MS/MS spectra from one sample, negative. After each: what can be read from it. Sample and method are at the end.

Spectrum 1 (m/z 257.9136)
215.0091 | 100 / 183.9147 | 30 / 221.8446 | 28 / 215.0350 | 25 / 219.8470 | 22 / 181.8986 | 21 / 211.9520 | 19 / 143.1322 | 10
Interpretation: Likely inorganic or metal-containing ion. This scan alone may not settle the call. Estimated probability 0.78. The spectrum may be mixed. Retention time: 3.4 min. Energy setting: 40.

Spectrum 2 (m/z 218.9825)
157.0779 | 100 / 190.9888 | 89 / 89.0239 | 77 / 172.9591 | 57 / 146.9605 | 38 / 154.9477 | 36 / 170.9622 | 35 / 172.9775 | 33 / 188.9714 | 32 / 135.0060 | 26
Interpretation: Mass differences fit CH2O to 188.9714. The spectrum may be mixed. Retention time: 3.5 min. Energy setting: 40.

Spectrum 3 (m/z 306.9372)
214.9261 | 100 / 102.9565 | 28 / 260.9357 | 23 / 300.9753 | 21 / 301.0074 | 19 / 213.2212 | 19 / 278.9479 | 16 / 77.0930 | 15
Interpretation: Likely inorganic or metal-containing ion. Estimated probability 0.80. The spectrum may be mixed. Retention time: 3.5 min. Energy setting: 40.

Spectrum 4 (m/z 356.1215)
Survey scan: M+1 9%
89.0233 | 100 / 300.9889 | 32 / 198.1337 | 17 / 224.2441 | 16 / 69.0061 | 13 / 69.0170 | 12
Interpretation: Tentatively 7-Methylguanosine, C[n+]1cn(C2OC(CO)C(O)C2O)c2nc(N)[n-]c(=O)c21 (C11H15N5O5, [M+CH3COO]-). Estimated probability 0.59. Retention time: 3.5 min. Energy setting: 40.
Fragment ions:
- 89.0233 C3H5O3-
Candidates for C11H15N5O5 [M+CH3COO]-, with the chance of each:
- 7-Methylguanosine, C[n+]1cn(C2OC(CO)C(O)C2O)c2nc(N)[n-]c(=O)c21, p=59%
- other, p=41%

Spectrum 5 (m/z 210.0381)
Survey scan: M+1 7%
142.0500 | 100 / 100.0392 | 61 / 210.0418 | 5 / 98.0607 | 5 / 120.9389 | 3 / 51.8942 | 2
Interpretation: No annotation. Retention time: 3.5 min. Energy setting: 40.

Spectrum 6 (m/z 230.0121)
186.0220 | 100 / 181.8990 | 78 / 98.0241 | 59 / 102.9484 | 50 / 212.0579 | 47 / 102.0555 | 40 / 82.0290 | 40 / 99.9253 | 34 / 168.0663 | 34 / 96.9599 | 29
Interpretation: Likely inorganic or metal-containing ion. This scan alone may not settle the call. Estimated probability 0.78. The spectrum may be mixed. Retention time: 3.5 min. Energy setting: 40.

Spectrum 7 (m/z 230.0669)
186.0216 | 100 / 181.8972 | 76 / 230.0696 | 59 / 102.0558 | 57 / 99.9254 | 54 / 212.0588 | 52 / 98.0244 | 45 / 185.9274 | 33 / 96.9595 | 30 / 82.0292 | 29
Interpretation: Mass differences fit C5H8O4 to 98.0244. The spectrum may be mixed. Retention time: 3.5 min. Energy setting: 40.

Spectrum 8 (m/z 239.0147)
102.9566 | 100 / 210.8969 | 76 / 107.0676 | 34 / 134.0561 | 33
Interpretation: Likely inorganic or metal-containing ion. Estimated probability 0.65. The spectrum may be mixed. Retention time: 3.5 min. Energy setting: 40.

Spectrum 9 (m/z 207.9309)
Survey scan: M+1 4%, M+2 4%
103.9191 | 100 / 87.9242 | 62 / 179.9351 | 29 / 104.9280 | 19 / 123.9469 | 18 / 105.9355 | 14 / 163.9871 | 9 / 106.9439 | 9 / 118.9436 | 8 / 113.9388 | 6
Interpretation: Likely inorganic or metal-containing ion. Estimated probability 0.80. Retention time: 3.5 min. Energy setting: 40.

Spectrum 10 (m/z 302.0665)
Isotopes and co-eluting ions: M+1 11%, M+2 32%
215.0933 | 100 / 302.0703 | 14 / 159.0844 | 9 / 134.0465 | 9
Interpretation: Composition C10H13ClN5O4-; not identified further. This ion alone may not settle the call. Some main peaks are unassigned, so the spectrum may be mixed. Retention time: 3.5 min. Energy setting: 40.

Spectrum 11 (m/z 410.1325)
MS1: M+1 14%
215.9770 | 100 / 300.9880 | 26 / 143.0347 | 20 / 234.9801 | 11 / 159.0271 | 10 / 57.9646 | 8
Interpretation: No confident match or formula. Retention time: 3.5 min. Energy setting: 40.

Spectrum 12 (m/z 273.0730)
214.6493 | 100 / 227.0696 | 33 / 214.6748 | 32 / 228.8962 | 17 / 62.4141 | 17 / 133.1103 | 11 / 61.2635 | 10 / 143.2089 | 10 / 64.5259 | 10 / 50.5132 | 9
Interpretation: Best ion formula, uncertain: C10H13N2O7-. Some main peaks are unassigned, so the spectrum may be mixed. The spectrum may be mixed. Retention time: 3.5 min. Energy setting: 40.

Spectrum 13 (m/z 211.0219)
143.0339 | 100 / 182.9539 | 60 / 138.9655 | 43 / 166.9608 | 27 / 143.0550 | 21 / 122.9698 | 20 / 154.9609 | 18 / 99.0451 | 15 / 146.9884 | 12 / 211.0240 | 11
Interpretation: Likely inorganic or metal-containing ion. Estimated probability 0.80. The spectrum may be mixed. Retention time: 3.6 min. Energy setting: 40.

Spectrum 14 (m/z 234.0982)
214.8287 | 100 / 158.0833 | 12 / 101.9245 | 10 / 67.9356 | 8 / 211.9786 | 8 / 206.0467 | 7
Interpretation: Best ion formula, uncertain: C9H16NO6-. This scan alone may not settle the call. Some main peaks are unassigned, so the spectrum may be mixed. The spectrum may be mixed. Retention time: 3.6 min. Energy setting: 40.

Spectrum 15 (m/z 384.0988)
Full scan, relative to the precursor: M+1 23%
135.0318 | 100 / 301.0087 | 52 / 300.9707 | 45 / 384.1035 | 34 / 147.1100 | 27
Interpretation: Tentatively NC(CCSCC1OC(n2cnc3c(O)ncnc32)C(O)C1O)C(=O)O (C14H19N5O6S, [M-H]-). Estimated probability 0.53. Retention time: 3.6 min. Energy setting: 40.
Fragment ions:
- 135.0318 C7H5NO2-•
- 301.0087 C8H7N5O6S-•
Candidates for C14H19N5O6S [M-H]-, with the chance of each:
- NC(CCSCC1OC(n2cnc3c(O)ncnc32)C(O)C1O)C(=O)O, p=53%
- other, p=47%

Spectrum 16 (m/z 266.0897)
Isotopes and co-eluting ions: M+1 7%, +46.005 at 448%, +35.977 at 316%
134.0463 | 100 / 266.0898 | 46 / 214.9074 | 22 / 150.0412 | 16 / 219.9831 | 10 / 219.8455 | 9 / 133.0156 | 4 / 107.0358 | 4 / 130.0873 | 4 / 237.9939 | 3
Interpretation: [M-H]- of C10H13N5O4; a weak lead is Adenosine, Nc1ncnc2c1ncn2C1OC(CO)C(O)C1O or something close to it. Likely class: Purine nucleosides. Estimated probability 0.69. Retention time: 3.6 min. Energy setting: 40.
Fragment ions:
- 134.0463 C5H4N5-
- 150.0412 C5H4N5O-
- 266.0898 C10H12N5O4- precursor
Candidates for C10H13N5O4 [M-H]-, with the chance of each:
- Adenosine, Nc1ncnc2c1ncn2C1OC(CO)C(O)C1O, p=25%
- Nc1nncc2c1ncn2C1OC(CO)C(O)C1O, p=3%
- other, p=72%

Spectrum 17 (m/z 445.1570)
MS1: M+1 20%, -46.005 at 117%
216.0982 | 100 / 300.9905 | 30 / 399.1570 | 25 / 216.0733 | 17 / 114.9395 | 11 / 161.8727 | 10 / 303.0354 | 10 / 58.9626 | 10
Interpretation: Composition C16H29O14-; not identified further. This ion alone may not settle the call. Retention time: 3.6 min. Energy setting: 40.

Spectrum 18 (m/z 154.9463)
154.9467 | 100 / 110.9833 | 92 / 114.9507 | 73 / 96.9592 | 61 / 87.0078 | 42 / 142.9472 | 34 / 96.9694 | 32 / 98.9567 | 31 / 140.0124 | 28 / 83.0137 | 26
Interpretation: Not annotated. The spectrum may be mixed. Retention time: 3.6 min. Energy setting: 40.

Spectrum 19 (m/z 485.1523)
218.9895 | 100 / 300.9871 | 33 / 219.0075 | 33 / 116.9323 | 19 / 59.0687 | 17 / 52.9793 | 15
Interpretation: Best ion formula, uncertain: C18H29O15-. This scan alone may not settle the call. Some main peaks are unassigned, so the spectrum may be mixed. Retention time: 3.6 min. Energy setting: 40.

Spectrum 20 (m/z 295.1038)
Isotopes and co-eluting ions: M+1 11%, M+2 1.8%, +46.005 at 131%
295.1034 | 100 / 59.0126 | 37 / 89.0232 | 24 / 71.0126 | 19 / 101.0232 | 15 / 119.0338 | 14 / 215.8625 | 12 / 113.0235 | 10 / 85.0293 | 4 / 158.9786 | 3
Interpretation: Formula candidates: C11H19O9- (score 0.86, explains 74%); C12H15N4O5- (score 0.09, explains 85%). If right, neutral C11H20O9, [M-H]-. Assuming C11H19O9-: main product ions: 119.0338 C4H7O4-, 113.0235 C5H5O3-, 101.0232 C4H5O3-, 89.0232 C3H5O3-, 85.0293 C4H5O2-, 71.0126 C3H3O2-, 59.0126 C2H3O2-. Retention time: 3.6 min. Energy setting: 40.

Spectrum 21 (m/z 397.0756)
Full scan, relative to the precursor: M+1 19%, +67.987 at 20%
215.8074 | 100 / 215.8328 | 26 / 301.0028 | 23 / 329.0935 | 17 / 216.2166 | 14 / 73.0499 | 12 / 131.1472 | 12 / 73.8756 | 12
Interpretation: Best ion formula, uncertain: C15H18NaO11-. This ion alone may not settle the call. Some main peaks are unassigned, so the spectrum may be mixed. Retention time: 3.6 min. Energy setting: 40.

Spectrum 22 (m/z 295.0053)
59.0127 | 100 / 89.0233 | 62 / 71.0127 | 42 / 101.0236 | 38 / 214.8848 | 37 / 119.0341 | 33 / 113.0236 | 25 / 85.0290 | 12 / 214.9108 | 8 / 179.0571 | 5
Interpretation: No annotation. The spectrum may be mixed. Retention time: 3.6 min. Energy setting: 40.

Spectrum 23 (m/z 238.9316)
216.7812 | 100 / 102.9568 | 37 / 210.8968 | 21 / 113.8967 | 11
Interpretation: Likely inorganic or metal-containing ion. Estimated probability 0.65. The spectrum may be mixed. Retention time: 3.7 min. Energy setting: 40.

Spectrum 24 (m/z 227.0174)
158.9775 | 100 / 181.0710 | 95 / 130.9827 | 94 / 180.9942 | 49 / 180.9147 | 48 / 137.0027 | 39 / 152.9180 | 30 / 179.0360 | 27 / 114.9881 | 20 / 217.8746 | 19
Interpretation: Composition C7H8NaO7-; not identified further. This ion alone may not settle the call. Some main peaks are unassigned, so the spectrum may be mixed. The spectrum may be mixed. Retention time: 3.7 min. Energy setting: 40.

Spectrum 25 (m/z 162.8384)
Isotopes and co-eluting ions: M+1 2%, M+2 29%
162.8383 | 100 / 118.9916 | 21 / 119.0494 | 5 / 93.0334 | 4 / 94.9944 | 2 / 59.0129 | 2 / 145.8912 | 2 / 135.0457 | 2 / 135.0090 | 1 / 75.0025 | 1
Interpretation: Unknown. Retention time: 3.7 min. Energy setting: 40.

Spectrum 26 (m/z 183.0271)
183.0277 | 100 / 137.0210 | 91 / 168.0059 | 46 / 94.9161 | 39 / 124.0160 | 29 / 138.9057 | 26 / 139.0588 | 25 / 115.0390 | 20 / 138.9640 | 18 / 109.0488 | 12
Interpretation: Best ion formula, uncertain: C8H7O5-. The spectrum may be mixed. Retention time: 3.7 min. Energy setting: 40.

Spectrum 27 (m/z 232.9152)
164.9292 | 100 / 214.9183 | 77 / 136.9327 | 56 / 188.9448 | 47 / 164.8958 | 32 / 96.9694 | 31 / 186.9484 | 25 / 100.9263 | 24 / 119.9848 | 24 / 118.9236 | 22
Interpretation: Likely inorganic or metal-containing ion. Estimated probability 0.80. The spectrum may be mixed. Retention time: 3.7 min. Energy setting: 40.

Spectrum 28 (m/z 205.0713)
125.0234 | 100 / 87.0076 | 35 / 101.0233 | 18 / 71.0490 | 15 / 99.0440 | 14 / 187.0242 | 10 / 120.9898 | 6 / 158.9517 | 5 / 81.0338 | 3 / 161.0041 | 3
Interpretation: Best ion formula, uncertain: C8H13O6-. Estimated probability 0.60. The spectrum may be mixed. Retention time: 3.7 min. Energy setting: 40.
Fragment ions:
- 71.0490 C4H7O-
- 87.0076 C3H3O3-
- 99.0440 C5H7O2-
- 101.0233 C4H5O3-
- 125.0234 C6H5O3-

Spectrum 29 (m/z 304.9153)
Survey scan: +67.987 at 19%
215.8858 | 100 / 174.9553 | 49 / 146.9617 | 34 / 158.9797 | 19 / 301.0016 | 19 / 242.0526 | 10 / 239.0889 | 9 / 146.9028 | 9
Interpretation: Likely inorganic or metal-containing ion. Estimated probability 0.65. Retention time: 3.7 min. Energy setting: 40.

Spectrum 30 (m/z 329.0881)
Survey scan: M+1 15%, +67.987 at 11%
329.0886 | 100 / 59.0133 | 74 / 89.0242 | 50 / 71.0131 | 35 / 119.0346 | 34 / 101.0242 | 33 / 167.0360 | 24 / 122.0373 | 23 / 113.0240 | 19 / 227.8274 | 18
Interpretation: Unassigned. Retention time: 3.7 min. Energy setting: 40.

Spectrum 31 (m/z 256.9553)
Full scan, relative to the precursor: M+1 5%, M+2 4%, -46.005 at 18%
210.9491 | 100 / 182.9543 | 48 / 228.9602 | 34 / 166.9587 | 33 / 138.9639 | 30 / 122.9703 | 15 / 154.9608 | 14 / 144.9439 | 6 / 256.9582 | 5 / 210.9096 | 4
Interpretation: Likely inorganic or metal-containing ion. Estimated probability 0.80. Retention time: 3.7 min. Energy setting: 40.

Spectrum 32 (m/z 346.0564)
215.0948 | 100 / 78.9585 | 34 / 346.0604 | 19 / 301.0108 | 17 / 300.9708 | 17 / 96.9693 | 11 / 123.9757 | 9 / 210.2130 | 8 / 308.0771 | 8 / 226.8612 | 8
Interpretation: Composition C10H13N5O7P-; not identified further. This scan alone may not settle the call. Some main peaks are unassigned, so the spectrum may be mixed. Retention time: 3.7 min. Energy setting: 40.

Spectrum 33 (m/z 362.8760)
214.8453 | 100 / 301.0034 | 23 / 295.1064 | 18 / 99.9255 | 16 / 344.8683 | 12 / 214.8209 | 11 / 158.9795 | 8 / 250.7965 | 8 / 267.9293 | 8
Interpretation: Likely inorganic or metal-containing ion. Estimated probability 0.65. The spectrum may be mixed. Retention time: 3.7 min. Energy setting: 40.

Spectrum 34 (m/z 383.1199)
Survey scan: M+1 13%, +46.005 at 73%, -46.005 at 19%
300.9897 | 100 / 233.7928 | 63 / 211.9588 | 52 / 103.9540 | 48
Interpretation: Best ion formula, uncertain: C14H23O12-. This ion alone may not settle the call. Some main peaks are unassigned, so the spectrum may be mixed. Retention time: 3.7 min. Energy setting: 40.

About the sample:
Source: Triticum aestivum
Mass spectrometer: Thermo Q Exactive HF-X Orbitrap
Preparation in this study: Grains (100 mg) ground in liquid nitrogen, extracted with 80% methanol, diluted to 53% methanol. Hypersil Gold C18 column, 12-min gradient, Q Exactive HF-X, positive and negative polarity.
Sample: extract: 80% methanol; strain: Zhengmai 7698; method: negative polarity, C18; material: grain; chromatography: Reversed phase; Thermo Hypersil GOLD C18 (100 x 2.1mm, 1.9um)
Study: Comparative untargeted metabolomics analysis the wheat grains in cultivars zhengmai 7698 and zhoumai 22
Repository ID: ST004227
